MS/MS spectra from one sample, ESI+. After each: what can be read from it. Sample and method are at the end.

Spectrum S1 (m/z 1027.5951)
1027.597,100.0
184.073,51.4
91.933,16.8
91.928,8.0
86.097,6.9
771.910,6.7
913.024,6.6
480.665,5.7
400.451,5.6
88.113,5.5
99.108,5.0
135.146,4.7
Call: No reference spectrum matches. No formula scored well. By mass alone: 88.113 C5H14N+, 86.097 C5H12N+. tR 7.1 min.

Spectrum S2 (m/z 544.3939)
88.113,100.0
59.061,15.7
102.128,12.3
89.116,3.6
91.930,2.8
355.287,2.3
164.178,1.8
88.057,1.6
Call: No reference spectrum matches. Tentative formulas, best first: C28H54N3O7+ (75% of fragment height). By mass alone: 102.128 C6H16N+, 88.113 C5H14N+, 59.061 C2H7N2+. tR 7.1 min.

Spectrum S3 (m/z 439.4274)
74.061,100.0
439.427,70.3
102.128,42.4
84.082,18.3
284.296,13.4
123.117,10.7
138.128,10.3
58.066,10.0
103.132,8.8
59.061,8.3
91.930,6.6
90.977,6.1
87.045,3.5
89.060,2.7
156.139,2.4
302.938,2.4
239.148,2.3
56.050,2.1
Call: [M+H]+ of C27H54N2O2; a weak lead is CCCCCCCCCCCCCCCCCC(=O)NC1CC(C)(C)N(O)C(C)(C)C1 or something close to it. (p = 0.57). tR 7.1 min.
Assigned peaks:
  58.066 C3H8N+
  59.061 C2H7N2+
  74.061 C3H8NO+
  84.082 C5H10N+
  102.128 C6H16N+
  123.117 C9H15+
  138.128 C9H16N+
  284.296 C18H38NO+
  439.427 precursor
Possible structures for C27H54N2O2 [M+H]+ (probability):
  CCCCCCCCCCCCCCCCCC(=O)NC1CC(C)(C)N(O)C(C)(C)C1 (0.57)
  not listed (0.43)

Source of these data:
Sample origin: Homo sapiens
Instrument: Q-Exactive
Preparation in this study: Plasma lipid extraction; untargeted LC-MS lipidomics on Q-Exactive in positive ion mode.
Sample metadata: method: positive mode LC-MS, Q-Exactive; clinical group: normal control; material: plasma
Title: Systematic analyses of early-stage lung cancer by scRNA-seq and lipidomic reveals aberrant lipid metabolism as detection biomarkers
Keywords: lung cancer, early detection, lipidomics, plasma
